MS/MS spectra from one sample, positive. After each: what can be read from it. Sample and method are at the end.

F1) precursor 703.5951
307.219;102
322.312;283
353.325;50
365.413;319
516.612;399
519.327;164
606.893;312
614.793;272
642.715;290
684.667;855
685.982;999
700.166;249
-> Best ion formula, uncertain: C43H79N2O5+. This ion alone may not settle the call. RT = 61.6 min

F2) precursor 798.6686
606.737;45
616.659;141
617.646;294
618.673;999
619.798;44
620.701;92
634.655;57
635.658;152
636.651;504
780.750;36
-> Best ion formula, uncertain: C47H90NO8+. The selected precursor is its M+2 isotope peak. RT = 61.6 min

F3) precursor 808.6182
294.361;36
392.265;721
417.335;317 (C27H45O3+)
616.756;67
628.671;999 (C44H86N+ (loss of C3HO7P))
630.261;56
630.926;36
646.657;397
790.625;163
-> Best ion formula, uncertain: C47H87NO7P+. RT = 61.6 min

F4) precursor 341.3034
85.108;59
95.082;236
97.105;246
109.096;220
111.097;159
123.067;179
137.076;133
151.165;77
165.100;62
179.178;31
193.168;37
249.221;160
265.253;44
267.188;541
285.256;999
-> Best ion formula, uncertain: C21H41O3+. RT = 61.6 min

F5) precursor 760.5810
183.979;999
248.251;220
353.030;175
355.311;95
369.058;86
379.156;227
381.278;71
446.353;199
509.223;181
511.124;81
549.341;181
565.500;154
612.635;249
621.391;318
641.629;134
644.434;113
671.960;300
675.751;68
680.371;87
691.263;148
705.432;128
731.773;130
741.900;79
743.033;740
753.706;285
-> Probably PC 34:1, C42H82NO8P, as [M+H]+. RT = 61.7 min

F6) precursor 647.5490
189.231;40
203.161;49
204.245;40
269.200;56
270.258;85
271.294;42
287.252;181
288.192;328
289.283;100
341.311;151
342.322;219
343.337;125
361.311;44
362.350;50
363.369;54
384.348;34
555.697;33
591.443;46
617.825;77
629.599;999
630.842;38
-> Best ion formula, uncertain: C41H73O5+. The selected precursor is its M+2 isotope peak. RT = 61.8 min

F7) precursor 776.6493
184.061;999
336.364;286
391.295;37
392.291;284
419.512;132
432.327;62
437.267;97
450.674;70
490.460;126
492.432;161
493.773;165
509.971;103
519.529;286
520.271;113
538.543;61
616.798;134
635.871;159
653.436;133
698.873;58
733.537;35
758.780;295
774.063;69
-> Best ion formula, uncertain: C44H91NO7P+. A better scan would help confirm this. RT = 61.9 min

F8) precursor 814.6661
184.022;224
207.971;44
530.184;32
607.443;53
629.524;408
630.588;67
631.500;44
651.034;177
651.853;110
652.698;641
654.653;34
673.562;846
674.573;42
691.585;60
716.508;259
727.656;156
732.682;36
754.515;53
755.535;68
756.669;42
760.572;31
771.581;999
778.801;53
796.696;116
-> Best ion formula, uncertain: C47H93NO7P+. A better scan would help confirm this. Much of the strong signal is not assigned to this ion. RT = 62.0 min

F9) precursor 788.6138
184.028;999 (C8H9O3P+•)
603.555;161
625.979;56
626.699;146
647.600;161
770.661;42
-> Best ion formula, uncertain: C44H87NO8P+. Likely class: Glycerophospholipids. RT = 62.0 min

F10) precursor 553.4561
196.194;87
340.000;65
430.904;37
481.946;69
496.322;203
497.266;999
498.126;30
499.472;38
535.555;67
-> Best ion formula, uncertain: C35H62NaO3+. This ion alone may not settle the call. RT = 62.1 min

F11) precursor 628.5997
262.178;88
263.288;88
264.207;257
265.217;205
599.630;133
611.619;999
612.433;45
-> The ion is C42H78NO2+. A better scan would help confirm this. Much of the strong signal is not assigned to this ion. RT = 62.1 min

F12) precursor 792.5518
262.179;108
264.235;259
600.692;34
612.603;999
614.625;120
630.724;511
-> The ion is C45H79NO8P+. A better scan would help confirm this. RT = 62.2 min

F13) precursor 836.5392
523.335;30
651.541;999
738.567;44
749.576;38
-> Best ion formula, uncertain: C46H79NO10P+. RT = 62.3 min

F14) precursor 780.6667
264.231;515 (C17H30NO+)
414.260;48
588.619;38
600.622;999
602.635;109
618.638;371
737.561;397
-> Ion C47H90NO7+, likely [M+H-H2O]+ of C47H91NO8; structure open. A better scan would help confirm this. RT = 62.3 min

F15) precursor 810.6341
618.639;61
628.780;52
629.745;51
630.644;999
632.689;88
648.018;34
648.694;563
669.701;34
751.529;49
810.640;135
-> Best ion formula, uncertain: C47H89NO7P+. A better scan would help confirm this. RT = 62.3 min

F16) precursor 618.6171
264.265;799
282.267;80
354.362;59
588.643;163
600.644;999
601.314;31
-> Best ion formula, uncertain: C41H80NO2+. Much of the strong signal is not assigned to this ion. RT = 62.4 min

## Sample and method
Organism: Mus musculus
Instrument: LTQ Orbitrap Velos
Sample metadata: strain: C57BL/6J; treatment: wild-type West Nile virus; extract: MPLEx chloroform/methanol, lipid phase; time: 1 days; method: LC-MS/MS lipidomics, positive mode, C18 150 mm; material: brain cortex
Data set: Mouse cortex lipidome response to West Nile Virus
Tags: omics, lipidomics, WNV
Repository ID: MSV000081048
